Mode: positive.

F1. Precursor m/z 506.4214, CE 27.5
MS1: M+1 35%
strong (>30%): 57.071 [C4H9+] 66.073 71.086 [C5H11+] 85.102 [C6H13+] 149.024 [C8H5O3+]
medium (5-30%): 66.075 97.006 97.008 99.117 [C7H15+] 133.060 164.920 192.997 209.082 [C11H13O4+] 221.030 234.904 245.272 274.024 506.419 [C31H56NO4+ (precursor)]
Best ion formula, uncertain: C31H56NO4+. Confidence 0.68. Retention 478 s.

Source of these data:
Species: Homo sapiens
Instrument: Thermo Q Exactive Orbitrap
Extract: ACN phase
Time: day 6
Strain: TERT-hWA
Method: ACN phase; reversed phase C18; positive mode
Treatment: adipogenic differentiation cocktail
Material: Adipocyte spheroids
Title: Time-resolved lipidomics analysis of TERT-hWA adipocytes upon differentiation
